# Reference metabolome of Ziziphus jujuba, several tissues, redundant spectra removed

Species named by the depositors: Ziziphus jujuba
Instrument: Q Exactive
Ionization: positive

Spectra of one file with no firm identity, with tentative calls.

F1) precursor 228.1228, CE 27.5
67.0550 -> I=50 = C5H7+ | 70.0658 -> I=18 = C4H8N+ | 95.0496 -> I=100 = C6H7O+ | 113.0599 -> I=3 | 116.0708 -> I=16 = C5H10NO2+ | 164.1073 -> I=3 | 167.0703 -> I=4 | 210.0848 -> I=4 | 210.1124 -> I=98 = C11H16NO3+ (H2O lost) | 228.1226 -> I=5 = C11H18NO4+ (precursor)
-> Ion C11H18NO4+, likely [M+H]+ of C11H17NO4; structure open. Class: Carboxylic acids and derivatives. Estimated probability 0.77.

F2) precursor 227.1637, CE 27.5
71.0497 -> I=13 = C4H7O+ | 95.0495 -> I=100 = C6H7O+ | 97.0652 -> I=14 = C6H9O+ | 133.1011 -> I=18 = C10H13+ (C3H10O3 lost) | 153.0907 -> I=27 = C9H13O2+ (C4H10O lost) | 167.0701 -> I=43 | 209.0809 -> I=18 | 209.1526 -> I=17 | 210.1122 -> I=17 | 227.1630 -> I=36 = C13H23O3+ (precursor)
-> Ion C13H23O3+, likely [M+H]+ of C13H22O3; structure open. Estimated probability 0.89.

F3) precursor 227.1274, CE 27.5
79.0548 -> I=27 = C6H7+ | 81.0705 -> I=21 = C6H9+ | 93.0703 -> I=33 = C7H9+ | 95.0859 -> I=42 = C7H11+ | 107.0858 -> I=24 = C8H11+ | 135.1168 -> I=48 = C10H15+ (C2H4O4 lost) | 145.1011 -> I=26 = C11H13+ (CH6O4 lost) | 163.1116 -> I=65 = C11H15O+ (CH2O2 + H2O lost) | 167.0702 -> I=26 = C9H11O3+ (C3H8O lost) | 227.1272 -> I=100 = C12H19O4+ (precursor)
-> Ion C12H19O4+, likely [M+H]+ of C12H18O4; structure open. Estimated probability 0.86.

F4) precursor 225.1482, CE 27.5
81.0705 -> I=18 = C6H9+ | 85.0290 -> I=71 = C4H5O2+ | 91.0547 -> I=47 = C7H7+ | 119.0493 -> I=50 = C8H7O+ | 123.1170 -> I=50 = C9H15+ | 147.0439 -> I=41 | 175.0389 -> I=69 | 192.0414 -> I=21 | 207.0650 -> I=100 | 207.1377 -> I=20 = C13H19O2+ (H2O lost)
-> Ion C13H21O3+, likely [M+H]+ of C13H20O3; structure open. Estimated probability 0.89.

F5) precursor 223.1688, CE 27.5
93.0703 -> I=24 = C7H9+ | 95.0859 -> I=23 = C7H11+ | 107.0857 -> I=40 = C8H11+ | 121.1013 -> I=45 = C9H13+ | 133.1011 -> I=21 = C10H13+ (C4H10O2 lost) | 135.1167 -> I=21 = C10H15+ (C4H8O2 lost) | 149.0231 -> I=22 | 177.1635 -> I=23 = C13H21+ (CH2O2 lost) | 205.0858 -> I=45 | 223.1688 -> I=100 = C14H23O2+ (precursor)
-> Ion C14H23O2+, likely [M+H]+ of C14H22O2; structure open. Estimated probability 0.84.

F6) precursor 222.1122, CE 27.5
70.0658 -> I=14 = C4H8N+ | 103.0545 -> I=27 = C8H7+ | 120.0810 -> I=15 = C8H10N+ | 130.0650 -> I=12 = C9H8N+ (C3H8O3 lost) | 131.0491 -> I=63 = C9H7O+ (C3H9NO2 lost) | 137.0595 -> I=13 = C8H9O2+ (C4H7NO lost) | 163.0751 -> I=39 = C10H11O2+ (C2H5NO lost) | 176.0701 -> I=16 = C10H10NO2+ (C2H6O lost) | 194.0446 -> I=31 | 222.1119 -> I=100 = C12H16NO3+ (precursor)
-> Ion C12H16NO3+, likely [M+H]+ of C12H15NO3; structure open. Estimated probability 0.80.
Ranked candidates for C12H15NO3 [M+H]+: 0.48 N-[3-(4-hydroxy-3-methoxyphenyl)prop-2-enyl]acetamide, COc1cc(C=CCNC(C)=O)ccc1O; 0.04 N-[3-(3-hydroxy-4-methoxyphenyl)prop-2-enyl]acetamide, COc1ccc(C=CCNC(C)=O)cc1O; 0.48 other

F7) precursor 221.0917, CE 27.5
70.0658 -> I=4 | 116.0706 -> I=3 | 130.0651 -> I=43 = C9H8N+ (C2H5NO3 lost) | 132.0443 -> I=29 = C8H6NO+ (C3H7NO2 lost) | 157.0759 -> I=20 = C10H9N2+ (CH2O2 + H2O lost) | 158.0599 -> I=65 = C10H8NO+ (CH5NO2 lost) | 161.0592 -> I=3 | 175.0864 -> I=100 = C10H11N2O+ (CH2O2 lost) | 204.0654 -> I=6 = C11H10NO3+ (NH3 lost) | 221.0921 -> I=31 = C11H13N2O3+ (precursor)
-> [M+H]+ of C11H12N2O3; best candidate, uncertain: Oxindolylalanine, NC(CC1C(=O)Nc2ccccc21)C(=O)O. Class: Indoles and derivatives. Estimated probability 0.64.
Ranked candidates for C11H12N2O3 [M+H]+: 0.64 Oxindolylalanine, NC(CC1C(=O)Nc2ccccc21)C(=O)O; 0.04 O=C(O)C1CC2c3ccccc3NOC2N1; 0.04 2-(3-amino-2-oxo-3,4-dihydro-1H-quinolin-4-yl)acetic acid, NC1C(=O)Nc2ccccc2C1CC(=O)O; 0.03 O=C(O)C1CC2(O)c3ccccc3NC2N1; 0.25 other

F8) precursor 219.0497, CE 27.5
61.0292 -> I=18 = C2H5O2+ | 71.0134 -> I=31 = C3H3O2+ | 75.0447 -> I=45 = C3H7O2+ | 87.0445 -> I=14 = C4H7O2+ | 89.0239 -> I=8 = C3H5O3+ | 103.0393 -> I=58 = C4H7O3+ | 131.0339 -> I=14 = C5H7O4+ (C3H4O3 lost) | 159.0287 -> I=100 = C6H7O5+ (C2H4O2 lost) | 187.0239 -> I=8 = C7H7O6+ (CH4O lost) | 219.0498 -> I=14 = C8H11O7+ (precursor)
-> Ion C8H11O7+, likely [M+H]+ of C8H10O7; structure open. Estimated probability 0.76.

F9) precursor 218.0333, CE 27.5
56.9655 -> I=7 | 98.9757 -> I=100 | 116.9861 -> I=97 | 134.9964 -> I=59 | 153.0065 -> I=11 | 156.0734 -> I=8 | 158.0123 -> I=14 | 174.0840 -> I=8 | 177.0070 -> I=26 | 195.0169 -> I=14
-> Reads as inorganic or metal-containing ion. Estimated probability 0.80.

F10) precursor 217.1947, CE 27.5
95.0859 -> I=49 = C7H11+ | 105.0701 -> I=36 = C8H9+ | 107.0858 -> I=34 = C8H11+ | 109.1014 -> I=49 = C8H13+ | 121.1012 -> I=32 = C9H13+ (C7H12 lost) | 147.1165 -> I=35 = C11H15+ (C5H10 lost) | 155.0701 -> I=36 | 161.1324 -> I=41 = C12H17+ (C4H8 lost) | 173.0807 -> I=33 | 217.1948 -> I=100 = C16H25+ (precursor)
-> Tentative composition C16H25+. Estimated probability 0.81.

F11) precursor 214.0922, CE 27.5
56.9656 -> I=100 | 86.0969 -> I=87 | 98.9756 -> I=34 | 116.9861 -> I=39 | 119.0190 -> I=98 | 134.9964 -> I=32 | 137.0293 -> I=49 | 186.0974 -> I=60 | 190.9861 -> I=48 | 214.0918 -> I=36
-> Losses from the precursor: CO to 186.0974.

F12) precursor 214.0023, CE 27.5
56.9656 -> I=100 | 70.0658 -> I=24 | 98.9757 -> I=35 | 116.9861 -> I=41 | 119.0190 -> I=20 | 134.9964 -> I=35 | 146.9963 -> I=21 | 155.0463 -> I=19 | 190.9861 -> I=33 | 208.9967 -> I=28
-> Unknown.

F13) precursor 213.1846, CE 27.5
55.0550 -> I=38 = C4H7+ | 69.0706 -> I=92 = C5H9+ | 81.0705 -> I=57 = C6H9+ | 85.0653 -> I=41 = C5H9O+ | 95.0859 -> I=90 = C7H11+ | 107.0858 -> I=58 = C8H11+ | 109.1014 -> I=40 = C8H13+ | 121.1013 -> I=71 | 135.1167 -> I=43 = C10H15+ (C3H10O2 lost) | 177.1636 -> I=100 = C13H21+ (2 H2O lost)
-> Ion C13H25O2+, likely [M+H]+ of C13H24O2; structure open. Estimated probability 0.90.

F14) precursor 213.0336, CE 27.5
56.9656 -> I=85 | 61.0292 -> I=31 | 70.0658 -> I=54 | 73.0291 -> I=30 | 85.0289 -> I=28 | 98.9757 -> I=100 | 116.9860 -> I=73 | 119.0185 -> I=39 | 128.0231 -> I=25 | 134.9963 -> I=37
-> By mass alone: 85.0289 C4H5O2+.

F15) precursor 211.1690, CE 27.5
85.0653 -> I=42 = C5H9O+ | 93.0703 -> I=37 = C7H9+ | 95.0859 -> I=37 = C7H11+ | 107.0858 -> I=62 = C8H11+ | 109.1014 -> I=77 = C8H13+ | 119.0857 -> I=33 | 135.1167 -> I=100 = C10H15+ (C3H8O2 lost) | 153.1272 -> I=53 = C10H17O+ (C3H6O lost) | 175.1480 -> I=39 = C13H19+ (2 H2O lost) | 211.1688 -> I=48 = C13H23O2+ (precursor)
-> Ion C13H23O2+, likely [M+H]+ of C13H22O2; structure open. Estimated probability 0.80.

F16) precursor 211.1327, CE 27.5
57.0343 -> I=100 = C3H5O+ | 81.0705 -> I=62 = C6H9+ | 93.0703 -> I=57 = C7H9+ | 95.0860 -> I=63 = C7H11+ | 107.0858 -> I=49 = C8H11+ | 109.1014 -> I=70 = C8H13+ | 119.0857 -> I=59 = C9H11+ (C3H8O3 lost) | 167.0702 -> I=77 = C9H11O3+ (C3H8 lost) | 167.1066 -> I=72 = C10H15O2+ (C2H4O lost) | 184.0968 -> I=49
-> Ion C12H19O3+, likely [M+H]+ of C12H18O3; structure open. Estimated probability 0.77.

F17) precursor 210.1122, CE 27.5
69.0706 -> I=5 = C5H9+ | 91.0546 -> I=4 = C7H7+ | 103.0545 -> I=4 = C8H7+ | 105.0701 -> I=6 = C8H9+ | 119.0731 -> I=5 | 120.0809 -> I=7 = C8H10N+ (C3H6O3 lost) | 129.0697 -> I=5 = C10H9+ (CH7NO3 lost) | 146.0963 -> I=7 = C10H12N+ (CH2O2 + H2O lost) | 164.1069 -> I=100 = C10H14NO+ (CH2O2 lost) | 210.1122 -> I=21 = C11H16NO3+ (precursor)
-> [M+H]+ of C11H15NO3; best candidate, uncertain: 2-(2-hydroxyethylamino)-3-phenylpropanoic acid, O=C(O)C(Cc1ccccc1)NCCO. Class: Carboxylic acids and derivatives. Estimated probability 0.66.
Ranked candidates for C11H15NO3 [M+H]+: 0.66 2-(2-hydroxyethylamino)-3-phenylpropanoic acid, O=C(O)C(Cc1ccccc1)NCCO; 0.34 other

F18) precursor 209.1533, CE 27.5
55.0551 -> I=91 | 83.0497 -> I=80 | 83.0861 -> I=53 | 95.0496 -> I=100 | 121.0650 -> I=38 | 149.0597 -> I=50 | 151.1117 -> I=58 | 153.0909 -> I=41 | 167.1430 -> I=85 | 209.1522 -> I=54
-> Losses from the precursor: C2H2O to 167.1430, C4H8 to 153.0909. By mass alone: 167.1430 C11H19O+, 151.1117 C10H15O+, 121.0650 C8H9O+, 95.0496 C6H7O+, 83.0861 C6H11+, 83.0497 C5H7O+.

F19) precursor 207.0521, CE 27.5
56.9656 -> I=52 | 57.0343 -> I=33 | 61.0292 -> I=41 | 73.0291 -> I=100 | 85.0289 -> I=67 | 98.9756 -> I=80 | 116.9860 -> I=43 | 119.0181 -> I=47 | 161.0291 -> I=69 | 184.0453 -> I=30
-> By mass alone: 85.0289 C4H5O2+.

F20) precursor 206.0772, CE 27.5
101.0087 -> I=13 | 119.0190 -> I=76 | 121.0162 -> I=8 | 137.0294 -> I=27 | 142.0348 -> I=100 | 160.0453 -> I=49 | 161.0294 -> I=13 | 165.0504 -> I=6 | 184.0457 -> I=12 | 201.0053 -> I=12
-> Likely magnesium adduct ion: MgC8H12N3O2+. Estimated probability 0.63.

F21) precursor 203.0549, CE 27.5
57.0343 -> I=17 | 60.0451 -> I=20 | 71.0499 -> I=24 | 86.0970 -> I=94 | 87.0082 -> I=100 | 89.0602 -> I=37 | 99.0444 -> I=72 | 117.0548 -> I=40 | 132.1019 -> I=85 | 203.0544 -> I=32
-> Losses from the precursor: C3H2O3 to 117.0548. By mass alone: 117.0548 C5H9O3+, 99.0444 C5H7O2+, 89.0602 C4H9O2+, 87.0082 C3H3O3+.

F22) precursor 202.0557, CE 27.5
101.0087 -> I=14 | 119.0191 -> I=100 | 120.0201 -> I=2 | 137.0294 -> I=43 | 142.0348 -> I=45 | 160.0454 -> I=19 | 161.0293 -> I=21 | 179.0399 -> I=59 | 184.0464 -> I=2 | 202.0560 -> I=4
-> Losses from the precursor: C2H2O to 160.0454, C2H4O2 to 142.0348.

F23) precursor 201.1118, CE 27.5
67.0550 -> I=10 = C5H7+ | 79.0548 -> I=18 = C6H7+ | 81.0704 -> I=100 = C6H9+ | 85.0653 -> I=11 = C5H9O+ | 109.0650 -> I=27 = C7H9O+ (C3H8O3 lost) | 118.9674 -> I=27 | 127.0390 -> I=24 = C6H7O3+ (C4H10O lost) | 127.0754 -> I=17 = C7H11O2+ (C3H6O2 lost) | 137.0594 -> I=10 = C8H9O2+ (C2H8O2 lost) | 177.9803 -> I=28
-> Ion C10H17O4+, likely [M+H]+ of C10H16O4; structure open. Estimated probability 0.84.

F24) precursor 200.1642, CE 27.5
70.0658 -> I=66 = C4H8N+ | 71.0498 -> I=25 = C4H7O+ | 116.9860 -> I=28 | 126.1277 -> I=88 = C8H16N+ (C3H6O2 lost) | 134.9963 -> I=38 | 140.0704 -> I=100 | 140.1067 -> I=25 = C8H14NO+ (C3H8O lost) | 142.1224 -> I=71 = C8H16NO+ (C3H6O lost) | 154.0860 -> I=25 | 200.1641 -> I=40 = C11H22NO2+ (precursor)
-> The ion is C11H22NO2+. Estimated probability 0.93.

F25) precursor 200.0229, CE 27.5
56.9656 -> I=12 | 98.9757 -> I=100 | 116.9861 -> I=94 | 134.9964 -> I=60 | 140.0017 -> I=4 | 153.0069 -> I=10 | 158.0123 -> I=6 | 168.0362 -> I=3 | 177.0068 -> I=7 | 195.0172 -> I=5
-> Reads as inorganic or metal-containing ion. Estimated probability 0.80.

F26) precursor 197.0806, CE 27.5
53.0394 -> I=3 | 79.0548 -> I=3 | 95.0496 -> I=7 = C6H7O+ | 105.0338 -> I=100 = C7H5O+ benzoyl | 123.0441 -> I=3 | 179.0701 -> I=5 = C10H11O3+ (H2O lost)
-> Likely 2,3-dihydroxypropyl benzoate, O=C(OCC(O)CO)c1ccccc1 (C10H12O4, [M+H]+). Class: Benzene and substituted derivatives. Estimated probability 0.71.
Ranked candidates for C10H12O4 [M+H]+: 0.71 2,3-dihydroxypropyl benzoate, O=C(OCC(O)CO)c1ccccc1; 0.29 other

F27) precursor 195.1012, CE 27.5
89.0390 -> I=16 = C7H5+ | 107.0493 -> I=86 = C7H7O+ (C4H8O2 lost) | 117.0336 -> I=34 = C8H5O+ (C3H10O2 lost) | 135.0803 -> I=24 = C9H11O+ (C2H4O2 lost) | 145.0282 -> I=69 | 149.0594 -> I=18 = C9H9O2+ (C2H6O lost) | 163.0752 -> I=37 = C10H11O2+ (CH4O lost) | 167.0701 -> I=35 = C9H11O3+ (C2H4 lost) | 177.0544 -> I=100 | 195.1013 -> I=52 = C11H15O3+ (precursor)
-> Ion C11H15O3+, likely [M+H]+ of C11H14O3; structure open. Estimated probability 0.72.
Ranked candidates for C11H14O3 [M+H]+: 0.31 2,6-Dimethoxy-4-(1-propenyl)phenol, CC=Cc1cc(OC)c(O)c(OC)c1; 0.04 COc1cc2c(c(OC)c1O)CCC2; 0.04 2,4-dimethoxy-6-[(E)-prop-1-enyl]phenol, CC=Cc1cc(OC)cc(OC)c1O; 0.61 other

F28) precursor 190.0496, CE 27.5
116.0496 -> I=2 | 162.0547 -> I=100 = C9H8NO2+ (CO lost) | 163.0583 -> I=2 | 190.0496 -> I=45 = C10H8NO3+ (precursor)
-> [M+H]+ of C10H7NO3; best candidate, uncertain: Kynurenic acid, O=C(O)c1cc(=O)c2ccccc2[nH]1. Estimated probability 0.65.
Ranked candidates for C10H7NO3 [M+H]+: 0.65 Kynurenic acid, O=C(O)c1cc(=O)c2ccccc2[nH]1; 0.05 8-hydroxy-2-quinolinecarboxylic acid, O=C(O)c1ccc2cccc(O)c2n1; 0.30 other

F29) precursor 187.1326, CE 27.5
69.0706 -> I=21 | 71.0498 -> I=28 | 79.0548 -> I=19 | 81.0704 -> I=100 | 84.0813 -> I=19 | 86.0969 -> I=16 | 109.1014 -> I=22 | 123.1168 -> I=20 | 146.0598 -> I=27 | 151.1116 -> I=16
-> Losses from the precursor: 2 H2O to 151.1116, CH2O2 + H2O to 123.1168. By mass alone: 123.1168 C9H15+, 109.1014 C8H13+, 81.0704 C6H9+.

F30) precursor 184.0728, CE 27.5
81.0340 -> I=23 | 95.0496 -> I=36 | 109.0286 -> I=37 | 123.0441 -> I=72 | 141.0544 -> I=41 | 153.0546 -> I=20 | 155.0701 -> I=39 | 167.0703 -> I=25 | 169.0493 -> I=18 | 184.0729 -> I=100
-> By mass alone: 155.0701 C8H11O3+, 153.0546 C8H9O3+, 141.0544 C7H9O3+, 123.0441 C7H7O2+, 109.0286 C6H5O2+, 95.0496 C6H7O+, 81.0340 C5H5O+.

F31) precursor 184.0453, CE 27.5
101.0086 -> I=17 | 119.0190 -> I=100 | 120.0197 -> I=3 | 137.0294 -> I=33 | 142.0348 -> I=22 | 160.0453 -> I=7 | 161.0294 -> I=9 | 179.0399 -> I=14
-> Likely magnesium adduct ion: MgC6H10NO4+. Estimated probability 0.63.

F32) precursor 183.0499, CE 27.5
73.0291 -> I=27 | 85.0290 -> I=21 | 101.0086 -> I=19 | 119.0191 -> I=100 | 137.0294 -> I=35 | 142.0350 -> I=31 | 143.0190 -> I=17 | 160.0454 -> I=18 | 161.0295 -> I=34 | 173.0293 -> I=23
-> By mass alone: 85.0290 C4H5O2+.

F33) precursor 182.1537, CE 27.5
58.0295 -> I=22 = C2H4NO+ | 67.0549 -> I=14 = C5H7+ | 69.0706 -> I=49 = C5H9+ | 81.0704 -> I=14 = C6H9+ | 107.0857 -> I=14 = C8H11+ (C3H9NO lost) | 109.1014 -> I=37 = C8H13+ (C3H7NO lost) | 133.1011 -> I=25 = C10H13+ (CH7NO lost) | 135.1168 -> I=14 = C10H15+ (CH5NO lost) | 138.1276 -> I=15 = C9H16N+ (C2H4O lost) | 182.1538 -> I=100 = C11H20NO+ (precursor)
-> Ion C11H20NO+, likely [M+H]+ of C11H19NO; structure open. Estimated probability 0.84.

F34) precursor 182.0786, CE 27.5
73.0290 -> I=2 = C3H5O2+ | 114.0916 -> I=5 = C6H12NO+ (CHNaO2 lost) | 119.0185 -> I=2 | 136.0734 -> I=5 = C6H11NNaO+ (CH2O2 lost) | 149.0651 -> I=1 | 159.9396 -> I=1 | 164.0681 -> I=16 = C7H11NNaO2+ (H2O lost) | 173.0300 -> I=1 | 182.0787 -> I=100 = C7H13NNaO3+ (precursor)
-> Ion C7H13NNaO3+, likely [M+Na]+ of C7H13NO3; structure open. Estimated probability 0.81.
